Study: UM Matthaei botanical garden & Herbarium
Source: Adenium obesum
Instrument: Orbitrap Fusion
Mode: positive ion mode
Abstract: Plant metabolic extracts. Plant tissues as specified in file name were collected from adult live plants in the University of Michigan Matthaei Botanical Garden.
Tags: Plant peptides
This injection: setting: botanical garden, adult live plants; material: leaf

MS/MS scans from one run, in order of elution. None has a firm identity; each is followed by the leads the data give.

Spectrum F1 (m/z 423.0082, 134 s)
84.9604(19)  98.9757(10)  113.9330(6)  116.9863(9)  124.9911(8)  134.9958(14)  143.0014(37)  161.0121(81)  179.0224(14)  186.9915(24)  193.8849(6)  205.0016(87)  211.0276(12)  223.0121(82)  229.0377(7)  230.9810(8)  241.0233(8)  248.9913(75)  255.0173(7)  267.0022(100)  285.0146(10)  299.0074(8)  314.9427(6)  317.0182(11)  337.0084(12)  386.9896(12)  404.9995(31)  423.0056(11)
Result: Likely metal adduct ion.

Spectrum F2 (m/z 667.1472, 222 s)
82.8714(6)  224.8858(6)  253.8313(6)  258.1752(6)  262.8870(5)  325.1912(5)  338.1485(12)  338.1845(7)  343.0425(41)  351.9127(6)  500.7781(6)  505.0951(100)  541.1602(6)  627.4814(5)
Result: Best ion formula, uncertain: C27H32NaO18+. A better scan would help confirm this.
Peak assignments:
  505.0951 C21H22NaO13+
  343.0425 C15H12NaO8+
  338.1485 C19H23NaO4+•

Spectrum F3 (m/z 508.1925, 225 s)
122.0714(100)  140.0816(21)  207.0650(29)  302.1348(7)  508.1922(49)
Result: Best ion formula, uncertain: C21H32NO13+. What was isolated is the M+2 isotope of that ion.

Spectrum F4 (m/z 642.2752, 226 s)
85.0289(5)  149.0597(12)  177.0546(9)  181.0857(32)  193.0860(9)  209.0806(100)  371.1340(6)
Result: C30H44NO14+; most likely C30H40O14 as [M+NH4]+. No structure assigned.
Peak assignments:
  371.1340 C17H23O9+
  209.0806 C11H13O4+
  193.0860 C11H13O3+
  181.0857 C10H13O3+
  177.0546 C10H9O3+
  149.0597 C9H9O2+
  85.0289 C4H5O2+

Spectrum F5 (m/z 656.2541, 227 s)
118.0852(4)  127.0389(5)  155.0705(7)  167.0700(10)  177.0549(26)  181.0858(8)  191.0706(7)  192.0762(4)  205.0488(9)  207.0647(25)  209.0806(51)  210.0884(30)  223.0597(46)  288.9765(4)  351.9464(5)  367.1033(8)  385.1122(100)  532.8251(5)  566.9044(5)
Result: C30H42NO15+; most likely C30H38O15 as [M+NH4]+. No structure assigned.
Peak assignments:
  385.1122 C17H21O10+
  367.1033 C17H19O9+
  223.0597 C11H11O5+
  210.0884 C11H14O4+•
  209.0806 C11H13O4+
  207.0647 C11H11O4+
  205.0488 C11H9O4+
  191.0706 C11H11O3+
  181.0858 C10H13O3+
  177.0549 C10H9O3+
  167.0700 C9H11O3+
  155.0705 C8H11O3+
  127.0389 C6H7O3+

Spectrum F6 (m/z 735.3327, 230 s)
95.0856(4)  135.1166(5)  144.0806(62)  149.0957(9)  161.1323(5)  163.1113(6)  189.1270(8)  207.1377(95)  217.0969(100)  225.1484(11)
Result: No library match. Ranked ion formulas (unconfirmed): C36H51N2O14+ (score 0.16, explains 89%). Fragments with one fitting formula: 161.1323 C12H17+, 144.0806 C10H10N+.

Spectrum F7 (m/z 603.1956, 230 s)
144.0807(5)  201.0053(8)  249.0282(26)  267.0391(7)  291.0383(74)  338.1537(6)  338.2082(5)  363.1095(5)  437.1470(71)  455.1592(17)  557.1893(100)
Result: Best ion formula, uncertain: C26H35O16+. A better scan would help confirm this.

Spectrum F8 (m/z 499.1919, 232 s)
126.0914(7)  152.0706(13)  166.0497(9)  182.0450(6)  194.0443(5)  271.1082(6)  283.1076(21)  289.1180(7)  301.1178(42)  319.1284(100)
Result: C22H31N2O11+; most likely C22H30N2O11 as [M+H]+. No structure assigned.
Peak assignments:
  319.1284 C16H19N2O5+
  301.1178 C16H17N2O4+
  289.1180 C15H17N2O4+
  271.1082 C15H15N2O3+
  194.0443 C9H8NO4+
  182.0450 C8H8NO4+
  166.0497 C8H8NO3+
  152.0706 C8H10NO2+
  126.0914 C7H12NO+

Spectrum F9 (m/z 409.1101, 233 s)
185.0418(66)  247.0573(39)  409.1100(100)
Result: Tentatively Sinapoylhexoside, COc1cc(C=CC(=O)OC2OC(CO)C(O)C(O)C2O)cc(OC)c1O or a related isomer (C17H22O10, [M+Na]+).
Peak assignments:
  409.1100 precursor
  247.0573 C11H12NaO5+
  185.0418 C6H10NaO5+
Possible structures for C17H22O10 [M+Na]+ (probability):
  Sinapoylhexoside, COc1cc(C=CC(=O)OC2OC(CO)C(O)C(O)C2O)cc(OC)c1O 13%
  Sinapic acid O-glucoside, COc1cc(C=CC(=O)O)cc(OC)c1OC1OC(CO)C(O)C(O)C1O 7%
  other 80%

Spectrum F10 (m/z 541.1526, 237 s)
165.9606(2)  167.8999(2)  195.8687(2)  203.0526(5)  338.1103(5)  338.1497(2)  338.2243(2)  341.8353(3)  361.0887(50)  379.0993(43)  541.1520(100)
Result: [M+Na]+ of C22H30O14; probably Sibiricose A5, COc1cc(C=CC(=O)OC2C(O)C(CO)OC2(CO)OC2OC(CO)C(O)C(O)C2O)ccc1O or a near isomer.
Peak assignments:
  541.1520 precursor
  379.0993 C16H20NaO9+
  361.0887 C16H18NaO8+
  203.0526 C6H12NaO6+
Possible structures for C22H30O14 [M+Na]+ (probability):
  Sibiricose A5, COc1cc(C=CC(=O)OC2C(O)C(CO)OC2(CO)OC2OC(CO)C(O)C(O)C2O)ccc1O 7%
  COc1cc(C=CC(=O)OCC2OC(CO)(OC3OC(CO)C(O)C(O)C3O)C(O)C2O)ccc1O 4%
  other 89%

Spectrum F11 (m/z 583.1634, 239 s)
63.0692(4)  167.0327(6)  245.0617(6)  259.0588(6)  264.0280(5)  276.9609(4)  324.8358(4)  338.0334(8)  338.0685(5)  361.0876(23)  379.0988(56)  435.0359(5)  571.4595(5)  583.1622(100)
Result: Ion formula C24H32NaO15+; adduct and structure open. A better scan would help confirm this.
Peak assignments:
  583.1622 precursor
  379.0988 C16H20NaO9+
  259.0588 C12H12NaO5+
Possible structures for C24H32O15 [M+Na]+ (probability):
  COc1cc(C=CC(=O)OC2C(O)C(CO)OC2(CO)OC2OC(COC(C)=O)C(O)C(O)C2O)ccc1O 7%
  COc1cc(C=CC(=O)OCC2OC(CO)(OC3OC(COC(C)=O)C(O)C(O)C3O)C(O)C2O)ccc1O 5%
  COc1cc(C=CC(=O)OC2C(O)C(CO)OC2(COC(C)=O)OC2OC(CO)C(O)C(O)C2O)ccc1O 4%
  other 84%

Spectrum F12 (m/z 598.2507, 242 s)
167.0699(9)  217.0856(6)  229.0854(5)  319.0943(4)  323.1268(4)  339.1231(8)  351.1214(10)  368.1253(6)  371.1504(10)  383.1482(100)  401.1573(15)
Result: C28H40NO13+; most likely C28H36O13 as [M+NH4]+. No structure assigned. Some main peaks are unassigned, so the spectrum may be mixed.

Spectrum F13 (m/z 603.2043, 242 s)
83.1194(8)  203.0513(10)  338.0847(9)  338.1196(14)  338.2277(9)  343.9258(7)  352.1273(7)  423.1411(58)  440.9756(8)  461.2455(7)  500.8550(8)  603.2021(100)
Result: Best ion formula, uncertain: C28H36NaO13+.
Peak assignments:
  603.2021 precursor
  423.1411 C22H24NaO7+
  352.1273 C19H21NaO5+•
  338.0847 C12H18O11+•

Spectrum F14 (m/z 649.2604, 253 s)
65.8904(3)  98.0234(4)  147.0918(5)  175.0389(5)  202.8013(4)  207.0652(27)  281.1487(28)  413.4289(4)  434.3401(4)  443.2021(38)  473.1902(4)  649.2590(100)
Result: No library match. Ranked ion formulas (unconfirmed): C31H41N2O13+ (score 0.17, explains 76%). Fragments with one fitting formula: 147.0918 C9H11N2+, 98.0234 C4H4NO2+.

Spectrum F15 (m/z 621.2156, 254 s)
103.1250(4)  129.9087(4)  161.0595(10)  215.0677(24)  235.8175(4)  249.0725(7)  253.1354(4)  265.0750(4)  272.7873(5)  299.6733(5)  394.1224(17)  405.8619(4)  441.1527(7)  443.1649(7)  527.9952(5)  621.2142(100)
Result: Best ion formula, uncertain: C28H38NaO14+.
Peak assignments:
  621.2142 precursor
  441.1527 C22H26NaO8+
  394.1224 C17H23NaO9+•
  249.0725 C11H14NaO5+
  215.0677 C11H12NaO3+
  161.0595 C10H9O2+
Possible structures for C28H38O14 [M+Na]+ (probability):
  COc1cc(C(O)C(CO)Oc2c(OC)cc(C=CCOC3OC(CO)C(O)C(O)C3O)cc2OC)cc(OC)c1O 29%
  other 71%

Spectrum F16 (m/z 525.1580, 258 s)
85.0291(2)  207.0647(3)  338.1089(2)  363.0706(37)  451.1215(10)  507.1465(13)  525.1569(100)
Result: Best ion formula, uncertain: C22H30NaO13+.
Peak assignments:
  525.1569 precursor
  507.1465 C22H28NaO12+
  451.1215 C19H24NaO11+
  363.0706 C15H16NaO9+
  207.0647 C11H11O4+
  85.0291 C4H5O2+
